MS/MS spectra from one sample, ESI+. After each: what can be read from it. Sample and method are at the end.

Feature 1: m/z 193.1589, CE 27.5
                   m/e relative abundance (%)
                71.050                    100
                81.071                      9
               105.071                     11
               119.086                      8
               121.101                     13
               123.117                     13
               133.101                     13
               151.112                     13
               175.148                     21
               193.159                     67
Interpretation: Ion formula probably C13H21O+. The call may need more than this one scan.
Peak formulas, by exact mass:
- m/z 71.050 C4H7O+
- m/z 81.071 C6H9+
- m/z 105.071 C8H9+ loss of C5H12O
- m/z 119.086 C9H11+ loss of C4H10O
- m/z 121.101 C9H13+ loss of C4H8O
- m/z 123.117 C9H15+ loss of C4H6O
- m/z 133.101 C10H13+ loss of C3H8O
- m/z 151.112 C10H15O+ loss of C3H6
- m/z 175.148 C13H19+ loss of H2O
- m/z 193.159 precursor

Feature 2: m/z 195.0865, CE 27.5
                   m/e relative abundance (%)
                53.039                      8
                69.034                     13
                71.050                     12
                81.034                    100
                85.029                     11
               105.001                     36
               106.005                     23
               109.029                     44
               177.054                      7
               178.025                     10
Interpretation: Tentatively Quebrachitol, COC1C(O)C(O)C(O)C(O)C1O or a related isomer (C7H14O6, [M+H]+). Class: Organooxygen compounds.
Peak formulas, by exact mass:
- m/z 53.039 C4H5+
- m/z 69.034 C4H5O+
- m/z 71.050 C4H7O+
- m/z 81.034 C5H5O+
- m/z 85.029 C4H5O2+
- m/z 109.029 C6H5O2+ loss of CH10O4
Chance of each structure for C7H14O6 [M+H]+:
- Quebrachitol, COC1C(O)C(O)C(O)C(O)C1O, p=0.55
- COCC1(O)C(O)C(O)C(O)C1O (in silico), p=0.04
- other, p=0.41

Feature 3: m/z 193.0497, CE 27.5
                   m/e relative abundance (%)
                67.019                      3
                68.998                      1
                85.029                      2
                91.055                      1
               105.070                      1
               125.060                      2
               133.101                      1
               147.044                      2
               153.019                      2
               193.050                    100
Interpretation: [M+H]+ of C10H8O4; best candidate, uncertain: Noreugenin, Cc1cc(=O)c2c(O)cc(O)cc2o1. Class: Benzopyrans.
Peak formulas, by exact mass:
- m/z 67.019 C4H3O+
- m/z 68.998 C3HO2+
- m/z 85.029 C4H5O2+
- m/z 91.055 C7H7+
- m/z 105.070 C8H9+ loss of C2O4
- m/z 147.044 C9H7O2+ loss of CH2O2
- m/z 153.019 C7H5O4+ loss of C3H4
- m/z 193.050 precursor
Chance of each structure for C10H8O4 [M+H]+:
- Noreugenin, Cc1cc(=O)c2c(O)cc(O)cc2o1, p=0.52
- 2,7-dimethylpyrano[2,3-b]pyran-4,5-dione, Cc1cc(=O)c2c(=O)cc(C)oc2o1, p=0.04
- other, p=0.44

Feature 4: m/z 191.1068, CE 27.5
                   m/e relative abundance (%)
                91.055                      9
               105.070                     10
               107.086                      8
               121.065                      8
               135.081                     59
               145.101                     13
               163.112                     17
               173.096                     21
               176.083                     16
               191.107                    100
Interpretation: Ion formula probably C12H15O2+. The call may need more than this one scan.
Peak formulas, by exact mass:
- m/z 91.055 C7H7+
- m/z 105.070 C8H9+ loss of C4H6O2
- m/z 107.086 C8H11+ loss of C4H4O2
- m/z 121.065 C8H9O+ loss of C4H6O
- m/z 135.081 C9H11O+ loss of C3H4O
- m/z 145.101 C11H13+ loss of CH2O2
- m/z 163.112 C11H15O+ loss of CO
- m/z 173.096 C12H13O+ loss of H2O
- m/z 176.083 C11H12O2+•
- m/z 191.107 precursor

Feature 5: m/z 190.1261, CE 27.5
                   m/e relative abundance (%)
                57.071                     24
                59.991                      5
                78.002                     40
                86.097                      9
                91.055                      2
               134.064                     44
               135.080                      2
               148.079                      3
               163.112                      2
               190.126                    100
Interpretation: Ion C9H20NOS+, likely [M+H]+ of C9H19NOS; structure open.
Peak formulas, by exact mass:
- m/z 57.071 C4H9+
- m/z 59.991 CH2NS+
- m/z 78.002 CH4NOS+
- m/z 86.097 C5H12N+
- m/z 91.055 C7H7+ loss of C2H13NOS
- m/z 134.064 C5H12NOS+ loss of C4H8
- m/z 148.079 C6H14NOS+ loss of C3H6
- m/z 190.126 precursor

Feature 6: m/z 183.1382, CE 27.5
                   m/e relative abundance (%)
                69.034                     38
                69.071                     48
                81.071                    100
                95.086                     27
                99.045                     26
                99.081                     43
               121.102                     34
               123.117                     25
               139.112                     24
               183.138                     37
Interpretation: Ion C11H19O2+, likely [M+H]+ of C11H18O2; structure open.
Peak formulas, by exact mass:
- m/z 69.034 C4H5O+
- m/z 69.071 C5H9+
- m/z 81.071 C6H9+
- m/z 95.086 C7H11+ loss of C4H8O2
- m/z 99.045 C5H7O2+ loss of C6H12
- m/z 99.081 C6H11O+ loss of C5H8O
- m/z 121.102 C9H13+ loss of C2H6O2
- m/z 123.117 C9H15+ loss of C2H4O2
- m/z 139.112 C9H15O+ loss of C2H4O
- m/z 183.138 precursor

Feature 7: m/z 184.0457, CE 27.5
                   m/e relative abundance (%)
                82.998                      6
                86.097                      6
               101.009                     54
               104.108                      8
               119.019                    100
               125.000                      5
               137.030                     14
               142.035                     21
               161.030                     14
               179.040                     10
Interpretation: Likely magnesium adduct ion: MgC6H10NO4+.

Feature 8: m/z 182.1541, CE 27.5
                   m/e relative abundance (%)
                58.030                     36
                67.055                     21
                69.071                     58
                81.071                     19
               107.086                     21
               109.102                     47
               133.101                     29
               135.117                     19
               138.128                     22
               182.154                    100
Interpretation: Ion C11H20NO+, likely [M+H]+ of C11H19NO; structure open.
Peak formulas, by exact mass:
- m/z 58.030 C2H4NO+
- m/z 67.055 C5H7+
- m/z 69.071 C5H9+
- m/z 81.071 C6H9+
- m/z 107.086 C8H11+ loss of C3H9NO
- m/z 109.102 C8H13+ loss of C3H7NO
- m/z 133.101 C10H13+ loss of CH7NO
- m/z 135.117 C10H15+ loss of CH5NO
- m/z 138.128 C9H16N+ loss of C2H4O
- m/z 182.154 precursor

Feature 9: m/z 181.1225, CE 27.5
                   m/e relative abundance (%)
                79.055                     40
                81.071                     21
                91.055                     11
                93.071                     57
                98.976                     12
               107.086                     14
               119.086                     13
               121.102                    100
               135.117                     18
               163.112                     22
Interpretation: Ion C11H17O2+, likely [M+H]+ of C11H16O2; structure open.
Peak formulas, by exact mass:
- m/z 79.055 C6H7+
- m/z 81.071 C6H9+
- m/z 91.055 C7H7+ loss of C4H10O2
- m/z 93.071 C7H9+ loss of C4H8O2
- m/z 107.086 C8H11+ loss of C3H6O2
- m/z 119.086 C9H11+ loss of C2H6O2
- m/z 121.102 C9H13+ loss of C2H4O2
- m/z 135.117 C10H15+ loss of CH2O2
- m/z 163.112 C11H15O+ loss of H2O

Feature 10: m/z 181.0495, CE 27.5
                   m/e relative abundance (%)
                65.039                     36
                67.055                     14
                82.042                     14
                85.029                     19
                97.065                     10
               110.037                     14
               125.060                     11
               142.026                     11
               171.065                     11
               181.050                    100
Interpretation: Likely Syringic acid, COc1cc(C(=O)O)cc(OC)c1O (C9H10O5, [M+H-H2O]+). Class: Benzene and substituted derivatives.
Peak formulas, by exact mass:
- m/z 65.039 C5H5+
- m/z 67.055 C5H7+
- m/z 85.029 C4H5O2+ loss of C5H4O2
- m/z 97.065 C6H9O+ loss of C3O3
- m/z 110.037 C6H6O2+•
- m/z 125.060 C7H9O2+ loss of C2O2
- m/z 142.026 C6H6O4+•
- m/z 181.050 precursor
Chance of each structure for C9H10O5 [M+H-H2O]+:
- Syringic acid, COc1cc(C(=O)O)cc(OC)c1O, p=0.71
- 3-Hydroxy-4,5-dimethoxybenzoic acid, COc1cc(C(=O)O)cc(O)c1OC, p=0.05
- other, p=0.24

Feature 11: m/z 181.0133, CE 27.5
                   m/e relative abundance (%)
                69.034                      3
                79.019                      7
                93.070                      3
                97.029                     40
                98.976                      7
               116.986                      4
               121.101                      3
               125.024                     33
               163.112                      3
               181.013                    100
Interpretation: Ion C8H5O5+, likely [M+H]+ of C8H4O5; structure open.
Peak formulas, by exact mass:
- m/z 79.019 C5H3O+
- m/z 97.029 C5H5O2+ loss of C3O3
- m/z 125.024 C6H5O3+ loss of C2O2
- m/z 181.013 precursor

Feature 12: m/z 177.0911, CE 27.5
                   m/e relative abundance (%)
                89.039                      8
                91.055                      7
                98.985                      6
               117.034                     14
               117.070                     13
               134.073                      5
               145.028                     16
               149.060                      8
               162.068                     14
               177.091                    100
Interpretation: Composition C11H13O2+; not identified further.
Peak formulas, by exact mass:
- m/z 89.039 C7H5+ loss of C4H8O2
- m/z 91.055 C7H7+ loss of C4H6O2
- m/z 117.034 C8H5O+ loss of C3H8O
- m/z 117.070 C9H9+ loss of C2H4O2
- m/z 134.073 C9H10O+•
- m/z 149.060 C9H9O2+ loss of C2H4
- m/z 162.068 C10H10O2+•
- m/z 177.091 precursor

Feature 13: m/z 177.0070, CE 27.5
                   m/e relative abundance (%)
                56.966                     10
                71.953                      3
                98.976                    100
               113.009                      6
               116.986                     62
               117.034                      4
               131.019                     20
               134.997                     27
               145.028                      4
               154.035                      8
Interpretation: Likely calcium adduct ion: CaC4H9O5+.

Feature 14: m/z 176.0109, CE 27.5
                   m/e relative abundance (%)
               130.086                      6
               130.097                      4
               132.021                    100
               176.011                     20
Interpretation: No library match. Formula candidates: C6H7ClNO3+ (59% of fragment height). Losses from the precursor: CO2 to 132.021.

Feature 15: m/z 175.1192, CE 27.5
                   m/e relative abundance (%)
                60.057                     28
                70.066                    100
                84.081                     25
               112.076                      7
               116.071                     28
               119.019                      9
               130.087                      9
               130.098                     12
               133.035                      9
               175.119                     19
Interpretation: Likely Arginine, NC(N)=NCCCC(N)C(=O)O (C6H14N4O2, [M+H]+).
Peak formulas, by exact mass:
- m/z 70.066 C4H8N+
- m/z 84.081 C5H10N+ loss of CH5N3O2
- m/z 116.071 C5H10NO2+ from *CCCC(N)C(=O)O
- m/z 130.098 C5H12N3O+ loss of CH3NO
- m/z 175.119 precursor
Chance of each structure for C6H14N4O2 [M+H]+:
- Arginine, NC(N)=NCCCC(N)C(=O)O, p=0.90
- other, p=0.10

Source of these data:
Organism listed for the study: Calliandra haematocephala
Acquired on: Q Exactive
Project: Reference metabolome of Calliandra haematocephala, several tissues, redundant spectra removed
